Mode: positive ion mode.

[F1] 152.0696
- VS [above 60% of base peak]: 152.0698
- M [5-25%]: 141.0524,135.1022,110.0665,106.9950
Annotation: Tentative composition C8H10NO2+. tR 49 s.

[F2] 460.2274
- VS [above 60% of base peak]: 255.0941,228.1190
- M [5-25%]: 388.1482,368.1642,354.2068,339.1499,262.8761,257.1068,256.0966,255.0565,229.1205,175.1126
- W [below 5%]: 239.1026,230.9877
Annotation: Candidate ion formulas, none certain: C24H34N3O4S+ 0.09. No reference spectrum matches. tR 52 s.

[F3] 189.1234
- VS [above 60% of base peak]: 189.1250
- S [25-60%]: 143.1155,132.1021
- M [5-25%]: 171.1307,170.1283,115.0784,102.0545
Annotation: [M+H]+ of C8H16N2O3; a weak lead is Gly-Leu, CC(C)CC(NC(=O)CN)C(=O)O or something close to it. tR 54 s.

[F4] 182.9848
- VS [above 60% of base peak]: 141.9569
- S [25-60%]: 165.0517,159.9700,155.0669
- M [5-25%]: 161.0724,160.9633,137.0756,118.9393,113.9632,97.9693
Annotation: Likely inorganic or metal-containing ion. tR 54 s.

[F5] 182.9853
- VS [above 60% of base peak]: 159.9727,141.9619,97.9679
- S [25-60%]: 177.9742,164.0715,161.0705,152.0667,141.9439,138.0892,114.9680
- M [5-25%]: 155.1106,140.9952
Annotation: Likely inorganic or metal-containing ion. A better scan would help confirm this. tR 56 s.

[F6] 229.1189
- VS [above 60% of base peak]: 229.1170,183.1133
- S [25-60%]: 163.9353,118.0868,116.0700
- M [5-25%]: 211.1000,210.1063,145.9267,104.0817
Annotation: [M+H]+ of C10H16N2O4; a weak lead is Pyroglutamylvaline, CC(C)C(NC(=O)C1CCC(=O)N1)C(=O)O or something close to it. Class: Carboxylic acids and derivatives. tR 64 s.
Peaks:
116.0700 = C5H10NO2+
118.0868 = C5H12NO2+
183.1133 = C9H15N2O2+ loss of CH2O2
229.1170 = precursor
Candidates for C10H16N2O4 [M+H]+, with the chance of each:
0.19 Pyroglutamylvaline, CC(C)C(NC(=O)C1CCC(=O)N1)C(=O)O
0.81 not listed

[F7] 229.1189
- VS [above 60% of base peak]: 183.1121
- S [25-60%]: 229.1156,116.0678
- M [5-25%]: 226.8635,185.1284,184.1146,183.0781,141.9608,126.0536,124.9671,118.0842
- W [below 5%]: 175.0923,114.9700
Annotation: Ion C10H17N2O4+, likely [M+H]+ of C10H16N2O4; structure open. Class: Carboxylic acids and derivatives. A better scan would help confirm this. tR 66 s.
Peaks:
126.0536 = C6H8NO2+
183.0781 = C8H11N2O3+ loss of C2H6O
183.1121 = C9H15N2O2+ loss of CH2O2
185.1284 = C9H17N2O2+ loss of CO2
229.1156 = precursor
Candidates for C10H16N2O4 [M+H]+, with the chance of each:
0.24 Pyroglutamylvaline, CC(C)C(NC(=O)C1CCC(=O)N1)C(=O)O
0.76 not listed

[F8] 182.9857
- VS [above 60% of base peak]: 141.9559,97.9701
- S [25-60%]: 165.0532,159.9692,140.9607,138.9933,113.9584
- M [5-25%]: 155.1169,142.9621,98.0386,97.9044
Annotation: Likely inorganic or metal-containing ion. tR 66 s.

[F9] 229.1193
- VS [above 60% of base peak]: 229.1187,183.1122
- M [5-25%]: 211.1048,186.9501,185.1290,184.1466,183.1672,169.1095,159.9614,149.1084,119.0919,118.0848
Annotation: Tentative composition C10H17N2O4+. tR 68 s.
Peaks:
118.0848 = C5H12NO2+
149.1084 = C9H13N2+ loss of CH4O4
183.1122 = C9H15N2O2+ loss of CH2O2
185.1290 = C9H17N2O2+ loss of CO2
229.1187 = precursor
Candidates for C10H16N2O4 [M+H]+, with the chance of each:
0.49 Pyroglutamylvaline, CC(C)C(NC(=O)C1CCC(=O)N1)C(=O)O
0.51 not listed

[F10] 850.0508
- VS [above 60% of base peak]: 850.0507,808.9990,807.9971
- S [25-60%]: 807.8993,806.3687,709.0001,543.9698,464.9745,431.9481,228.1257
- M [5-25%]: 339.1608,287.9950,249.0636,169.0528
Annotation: Neutral losses: C3H6 to 807.9971. Formula: undetermined. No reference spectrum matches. tR 69 s.

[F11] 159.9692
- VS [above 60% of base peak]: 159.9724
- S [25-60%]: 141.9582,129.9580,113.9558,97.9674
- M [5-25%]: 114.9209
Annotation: Neutral losses: H2O to 141.9582, CH2O to 129.9580. Formula: undetermined. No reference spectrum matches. tR 69 s.

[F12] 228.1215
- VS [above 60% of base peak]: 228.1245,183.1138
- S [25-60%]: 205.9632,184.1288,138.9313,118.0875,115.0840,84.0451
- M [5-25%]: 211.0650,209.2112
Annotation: By mass alone: 118.0875 C5H12NO2+, 84.0451 C4H6NO+. Possible markers: 84.0451 (glutamate or glutamine fragment). Formula: undetermined. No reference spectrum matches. tR 73 s.

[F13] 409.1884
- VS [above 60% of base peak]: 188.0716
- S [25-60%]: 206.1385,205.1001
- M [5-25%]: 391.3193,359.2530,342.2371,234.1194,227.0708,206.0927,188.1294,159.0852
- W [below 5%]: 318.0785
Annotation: Ion C22H25N4O4+, likely [M+H]+ of C22H24N4O4; structure open. tR 77 s.
Peaks:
188.0716 = C11H10NO2+
188.1294 = C9H18NO3+
205.1001 = C16H13+
206.0927 = C10H12N3O2+
227.0708 = C14H11O3+

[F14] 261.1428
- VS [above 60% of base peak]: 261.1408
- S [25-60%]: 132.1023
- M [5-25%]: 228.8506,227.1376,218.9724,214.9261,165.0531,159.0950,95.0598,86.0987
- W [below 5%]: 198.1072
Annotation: Composition C11H21N2O5+; not identified further. A better scan would help confirm this. tR 80 s.

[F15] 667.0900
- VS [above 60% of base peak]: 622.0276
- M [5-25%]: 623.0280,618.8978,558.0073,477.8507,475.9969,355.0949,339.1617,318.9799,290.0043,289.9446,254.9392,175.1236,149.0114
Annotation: Neutral losses: C2H7N to 622.0276. Formula: undetermined. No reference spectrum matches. tR 83 s.

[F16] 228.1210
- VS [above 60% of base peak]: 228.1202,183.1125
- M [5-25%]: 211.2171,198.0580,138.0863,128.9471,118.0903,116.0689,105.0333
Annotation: Composition C9H19NNaO4+; not identified further. This ion alone may not settle the call. tR 87 s.

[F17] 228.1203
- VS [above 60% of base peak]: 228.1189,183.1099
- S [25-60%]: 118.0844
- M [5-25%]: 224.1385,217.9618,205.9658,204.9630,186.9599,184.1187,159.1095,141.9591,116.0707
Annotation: Composition C9H19NNaO4+; not identified further. This ion alone may not settle the call. tR 90 s.

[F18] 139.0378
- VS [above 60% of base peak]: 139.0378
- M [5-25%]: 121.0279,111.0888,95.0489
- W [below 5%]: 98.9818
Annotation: Ion C7H7O3+, likely [M+H]+ of C7H6O3; structure open. A better scan would help confirm this. tR 92 s.
Peaks:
95.0489 = C6H7O+ loss of CO2
121.0279 = C7H5O2+ loss of H2O
139.0378 = precursor

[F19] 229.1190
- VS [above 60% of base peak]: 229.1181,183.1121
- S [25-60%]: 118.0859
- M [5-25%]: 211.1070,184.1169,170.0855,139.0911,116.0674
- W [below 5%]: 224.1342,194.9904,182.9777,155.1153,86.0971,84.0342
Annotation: [M+H]+ of C10H16N2O4; a weak lead is Pyroglutamylvaline, CC(C)C(NC(=O)C1CCC(=O)N1)C(=O)O or something close to it. Class: Carboxylic acids and derivatives. A better scan would help confirm this. tR 95 s.
Peaks:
86.0971 = C5H12N+
118.0859 = C5H12NO2+
183.1121 = C9H15N2O2+ loss of CH2O2
211.1070 = C10H15N2O3+ loss of H2O
229.1181 = precursor
Candidates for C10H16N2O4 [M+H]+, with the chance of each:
0.57 Pyroglutamylvaline, CC(C)C(NC(=O)C1CCC(=O)N1)C(=O)O
0.04 3-(3,6-dioxo-5-propan-2-ylpiperazin-2-yl)propanoic acid, CC(C)C1NC(=O)C(CCC(=O)O)NC1=O
0.39 not listed

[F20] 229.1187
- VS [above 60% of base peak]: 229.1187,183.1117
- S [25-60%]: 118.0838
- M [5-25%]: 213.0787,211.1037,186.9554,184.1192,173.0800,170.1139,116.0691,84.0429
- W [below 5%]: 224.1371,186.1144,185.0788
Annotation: [M+H]+ of C10H16N2O4; a weak lead is Pyroglutamylvaline, CC(C)C(NC(=O)C1CCC(=O)N1)C(=O)O or something close to it. Class: Carboxylic acids and derivatives. tR 96 s.
Peaks:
84.0429 = C4H6NO+
116.0691 = C5H10NO2+
173.0800 = C8H13O4+ loss of C2H4N2
183.1117 = C9H15N2O2+ loss of CH2O2
185.0788 = C9H13O4+ loss of CH4N2
186.1144 = C9H16NO3+ loss of HNCO
229.1187 = precursor
Candidates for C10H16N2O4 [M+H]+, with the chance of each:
0.58 Pyroglutamylvaline, CC(C)C(NC(=O)C1CCC(=O)N1)C(=O)O
0.04 3-(3,6-dioxo-5-propan-2-ylpiperazin-2-yl)propanoic acid, CC(C)C1NC(=O)C(CCC(=O)O)NC1=O
0.38 not listed

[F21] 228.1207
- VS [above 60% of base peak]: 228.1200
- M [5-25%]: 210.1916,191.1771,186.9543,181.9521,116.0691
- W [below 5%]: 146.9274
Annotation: Composition C9H19NNaO4+; not identified further. This ion alone may not settle the call. tR 99 s.

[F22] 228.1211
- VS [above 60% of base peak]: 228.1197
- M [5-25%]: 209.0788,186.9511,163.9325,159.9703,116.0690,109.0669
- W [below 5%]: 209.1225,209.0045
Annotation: Composition C9H19NNaO4+; not identified further. This ion alone may not settle the call. tR 102 s.

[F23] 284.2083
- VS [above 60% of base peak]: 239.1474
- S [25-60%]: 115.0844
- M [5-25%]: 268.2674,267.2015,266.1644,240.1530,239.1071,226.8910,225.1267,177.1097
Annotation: Tentative composition C12H30NO6+. A better scan would help confirm this. tR 105 s.

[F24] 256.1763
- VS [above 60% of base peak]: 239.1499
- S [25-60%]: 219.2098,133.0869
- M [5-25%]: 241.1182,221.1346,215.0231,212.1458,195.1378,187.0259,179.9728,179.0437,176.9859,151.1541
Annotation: [M+NH4]+ of C10H22O6, probably pentaethylene glycol, OCCOCCOCCOCCOCCO. A better scan would help confirm this. tR 105 s.
Peaks:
133.0869 = C6H13O3+ from *CCOCCOCCO
239.1499 = C10H23O6+ loss of NH3
Candidates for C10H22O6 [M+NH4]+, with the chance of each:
0.80 pentaethylene glycol, OCCOCCOCCOCCOCCO
0.20 not listed

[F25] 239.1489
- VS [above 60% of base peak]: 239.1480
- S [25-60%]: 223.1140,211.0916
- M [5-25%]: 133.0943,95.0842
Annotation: Tentative composition C10H23O6+. A better scan would help confirm this. tR 106 s.

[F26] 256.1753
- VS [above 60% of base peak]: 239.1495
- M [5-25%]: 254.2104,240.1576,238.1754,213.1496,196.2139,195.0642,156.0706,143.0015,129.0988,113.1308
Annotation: [M+NH4]+ of C10H22O6, probably pentaethylene glycol, OCCOCCOCCOCCOCCO. A better scan would help confirm this. tR 107 s.
Peaks:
113.1308 = C8H17+
239.1495 = C10H23O6+ loss of NH3
Candidates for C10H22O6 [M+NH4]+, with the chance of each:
0.82 pentaethylene glycol, OCCOCCOCCOCCOCCO
0.18 not listed

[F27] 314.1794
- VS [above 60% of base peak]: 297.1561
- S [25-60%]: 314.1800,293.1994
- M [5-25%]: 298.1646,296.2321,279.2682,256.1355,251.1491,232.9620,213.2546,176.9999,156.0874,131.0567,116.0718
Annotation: Composition C12H28NO8+; not identified further. A better scan would help confirm this. tR 110 s.

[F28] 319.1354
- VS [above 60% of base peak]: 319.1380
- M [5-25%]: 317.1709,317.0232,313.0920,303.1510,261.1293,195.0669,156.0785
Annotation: Tentative composition C12H24NaO8+. This ion alone may not settle the call. tR 113 s.

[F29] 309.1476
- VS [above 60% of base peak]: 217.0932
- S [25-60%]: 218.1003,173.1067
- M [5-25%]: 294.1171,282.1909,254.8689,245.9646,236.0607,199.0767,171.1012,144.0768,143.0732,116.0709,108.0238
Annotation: By mass alone: 116.0709 C5H10NO2+. Candidate ion formulas, none certain: C12H25N2O5S+ 0.12. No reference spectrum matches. tR 113 s.

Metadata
Organism: Homo sapiens
Acquired on: maXis
Preparation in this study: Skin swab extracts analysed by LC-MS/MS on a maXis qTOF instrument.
Sample metadata: material: skin swab extract
Title: skin swabs
Keywords: skin swabs, lesions
Accession: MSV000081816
